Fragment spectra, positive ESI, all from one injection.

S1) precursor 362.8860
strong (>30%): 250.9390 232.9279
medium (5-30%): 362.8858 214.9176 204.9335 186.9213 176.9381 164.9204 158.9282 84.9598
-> Reads as inorganic or metal-containing ion. Confidence 0.80. RT = 0.2 min

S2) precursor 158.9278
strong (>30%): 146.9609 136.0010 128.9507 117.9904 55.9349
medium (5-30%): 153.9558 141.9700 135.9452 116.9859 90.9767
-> Reads as inorganic or metal-containing ion. Confidence 0.65. RT = 0.3 min

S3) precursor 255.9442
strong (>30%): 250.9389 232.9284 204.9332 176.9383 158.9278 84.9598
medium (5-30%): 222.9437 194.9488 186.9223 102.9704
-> Reads as inorganic or metal-containing ion. Confidence 0.80. RT = 0.3 min

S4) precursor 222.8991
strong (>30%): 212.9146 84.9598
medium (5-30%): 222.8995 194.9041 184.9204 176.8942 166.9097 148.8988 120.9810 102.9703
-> Reads as inorganic or metal-containing ion. Confidence 0.80. RT = 0.3 min

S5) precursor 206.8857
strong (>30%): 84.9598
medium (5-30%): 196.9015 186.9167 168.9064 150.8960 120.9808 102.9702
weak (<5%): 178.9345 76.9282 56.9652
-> Reads as inorganic or metal-containing ion. Confidence 0.80. RT = 0.3 min

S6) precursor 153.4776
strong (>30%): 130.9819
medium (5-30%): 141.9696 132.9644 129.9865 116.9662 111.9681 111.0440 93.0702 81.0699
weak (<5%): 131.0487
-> No confident formula. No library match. RT = 0.4 min

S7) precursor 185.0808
strong (>30%): 153.0545 [C8H9O3+ (loss of CH4O)] 125.0597 [C7H9O2+ (loss of C2H4O2)]
medium (5-30%): 185.0811 [C9H13O4+ (precursor)] 154.0626 [C8H10O3+•] 129.8872 129.1703 84.9597 77.9379
weak (<5%): 63.0057 54.0676
-> [M+H]+ of C9H12O4; best candidate, uncertain: 3,4,5-Trimethoxyphenol, COc1cc(O)cc(OC)c1OC. Confidence 0.55. RT = 2.0 min.
Ranked candidates for C9H12O4 [M+H]+: 3,4,5-Trimethoxyphenol, COc1cc(O)cc(OC)c1OC: 0.55; 2,4,6-Trimethoxyphenol, COc1cc(OC)c(O)c(OC)c1: 0.07; 2,4,5-trimethoxyphenol, COc1cc(OC)c(OC)cc1O: 0.04; none of these: 0.34

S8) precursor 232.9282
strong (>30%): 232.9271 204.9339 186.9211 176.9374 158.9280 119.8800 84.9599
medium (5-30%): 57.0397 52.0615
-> Reads as inorganic or metal-containing ion. Confidence 0.80. RT = 2.0 min

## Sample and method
Mass spectrometer: Q Exactive
Sample metadata: run type: pooled QC; method: C18 reversed-phase, positive mode, Q Exactive DDA
Dataset: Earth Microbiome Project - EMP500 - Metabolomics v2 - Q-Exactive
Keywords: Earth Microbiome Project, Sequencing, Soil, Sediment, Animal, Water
